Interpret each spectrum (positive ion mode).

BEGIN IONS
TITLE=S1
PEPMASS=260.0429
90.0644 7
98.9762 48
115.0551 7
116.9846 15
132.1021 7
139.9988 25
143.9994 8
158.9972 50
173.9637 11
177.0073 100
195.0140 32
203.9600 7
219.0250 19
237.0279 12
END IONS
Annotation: Reads as calcium adduct ion (CaC8H14NO6+). A better scan would help confirm this. Elutes at 1.4 min.

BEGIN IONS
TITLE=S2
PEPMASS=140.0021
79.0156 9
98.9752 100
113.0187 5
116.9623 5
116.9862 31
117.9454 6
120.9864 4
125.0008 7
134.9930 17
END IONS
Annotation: Reads as inorganic or metal-containing ion. Elutes at 1.1 min.

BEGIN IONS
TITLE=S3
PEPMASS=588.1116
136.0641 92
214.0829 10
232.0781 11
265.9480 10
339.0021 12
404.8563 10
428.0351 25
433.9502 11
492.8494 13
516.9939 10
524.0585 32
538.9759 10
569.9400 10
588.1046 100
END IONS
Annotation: Likely formula C17H27N5O14P2 ([M+H]+, ion C17H28N5O14P2+). Likely class: Purine nucleotides. Elutes at 1.3 min.
Candidates for C17H27N5O14P2 [M+H]+, with the chance of each: Nc1ncnc2c1ncn2C1OC(COP(=O)(O)CP(=O)(O)OC2OC(CO)C(O)C(O)C2O)C(O)C1O 0.31; Nc1ncnc2c1ncn2C1OC(COP(=O)(O)OP(=O)(O)OC2CC(CO)C(O)C(O)C2O)C(O)C1O 0.23; CCOC1OC(COP(=O)(O)OP(=O)(O)OCC2OC(n3cnc4c(N)ncnc43)C(O)C2O)C(O)C1O 0.17; something else 0.29

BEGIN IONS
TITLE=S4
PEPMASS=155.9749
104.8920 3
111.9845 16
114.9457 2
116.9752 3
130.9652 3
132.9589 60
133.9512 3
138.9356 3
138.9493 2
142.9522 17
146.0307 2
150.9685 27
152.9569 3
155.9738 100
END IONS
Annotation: Reads as inorganic or metal-containing ion. Elutes at 1.5 min.

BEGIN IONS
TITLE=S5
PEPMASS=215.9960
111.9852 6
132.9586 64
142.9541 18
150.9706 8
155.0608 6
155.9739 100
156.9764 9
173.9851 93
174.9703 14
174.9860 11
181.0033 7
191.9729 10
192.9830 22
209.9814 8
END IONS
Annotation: Reads as inorganic or metal-containing ion. Elutes at 1.5 min.

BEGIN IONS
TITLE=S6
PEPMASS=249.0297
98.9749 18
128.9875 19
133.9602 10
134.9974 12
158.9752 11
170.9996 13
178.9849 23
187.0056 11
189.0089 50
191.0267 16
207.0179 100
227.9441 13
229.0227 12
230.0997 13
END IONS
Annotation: Precursor loses HF to 229.0227, C2H2O to 207.0179, C2H4O2 to 189.0089. Elutes at 1.3 min.

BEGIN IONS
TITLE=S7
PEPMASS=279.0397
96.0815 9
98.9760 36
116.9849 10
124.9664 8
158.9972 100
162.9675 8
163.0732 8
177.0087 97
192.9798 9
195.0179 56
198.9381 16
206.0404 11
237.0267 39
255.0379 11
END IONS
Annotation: Precursor loses C6H12O6 to 98.9760. Elutes at 1.4 min.

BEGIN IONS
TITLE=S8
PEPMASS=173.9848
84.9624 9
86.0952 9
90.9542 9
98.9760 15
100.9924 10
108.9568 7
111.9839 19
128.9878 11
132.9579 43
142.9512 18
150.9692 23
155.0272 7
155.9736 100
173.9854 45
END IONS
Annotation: Reads as inorganic or metal-containing ion. Elutes at 1.5 min.

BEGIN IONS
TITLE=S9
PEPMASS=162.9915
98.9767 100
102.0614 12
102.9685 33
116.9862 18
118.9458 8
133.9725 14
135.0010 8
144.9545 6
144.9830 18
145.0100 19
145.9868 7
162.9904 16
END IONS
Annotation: Reads as inorganic or metal-containing ion. A better scan would help confirm this. Elutes at 1.2 min.

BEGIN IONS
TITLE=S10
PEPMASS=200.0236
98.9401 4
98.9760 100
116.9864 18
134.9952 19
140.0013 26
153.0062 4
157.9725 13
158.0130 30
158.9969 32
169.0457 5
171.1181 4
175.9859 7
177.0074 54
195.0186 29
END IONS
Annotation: Reads as calcium adduct ion (CaC6H10NO4+). Elutes at 1.2 min.

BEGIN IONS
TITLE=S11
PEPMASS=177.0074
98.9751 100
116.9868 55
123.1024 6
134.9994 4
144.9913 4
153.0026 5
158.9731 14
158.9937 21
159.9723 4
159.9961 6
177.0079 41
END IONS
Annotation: Reads as inorganic or metal-containing ion. Elutes at 1.3 min.

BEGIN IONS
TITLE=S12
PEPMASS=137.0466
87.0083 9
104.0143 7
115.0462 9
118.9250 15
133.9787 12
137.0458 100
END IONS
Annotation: Tentative composition C5H5N4O+. A better scan would help confirm this. Elutes at 1.2 min.

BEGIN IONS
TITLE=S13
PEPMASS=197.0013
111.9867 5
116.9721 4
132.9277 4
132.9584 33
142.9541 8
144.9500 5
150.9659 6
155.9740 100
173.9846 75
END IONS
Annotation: Reads as inorganic or metal-containing ion. Elutes at 1.0 min.

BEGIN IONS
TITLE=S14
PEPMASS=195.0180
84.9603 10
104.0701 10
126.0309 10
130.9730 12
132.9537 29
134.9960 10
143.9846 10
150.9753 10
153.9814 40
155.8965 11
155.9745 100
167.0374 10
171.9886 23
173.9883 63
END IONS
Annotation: Reads as inorganic or metal-containing ion. A better scan would help confirm this. Elutes at 1.2 min.

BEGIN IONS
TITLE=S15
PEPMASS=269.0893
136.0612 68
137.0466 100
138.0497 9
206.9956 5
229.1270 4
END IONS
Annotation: [M+H]+ of C10H12N4O5, probably Inosine, O=c1nc[nH]c2c1ncn2C1OC(CO)C(O)C1O. Likely class: Purine nucleosides. Elutes at 1.1 min.
Candidates for C10H12N4O5 [M+H]+, with the chance of each: Inosine, O=c1nc[nH]c2c1ncn2C1OC(CO)C(O)C1O 0.89; something else 0.11

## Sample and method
Source: Mus musculus
Instrument: maXis
Run details: health: autism spectrum disorder model
Project: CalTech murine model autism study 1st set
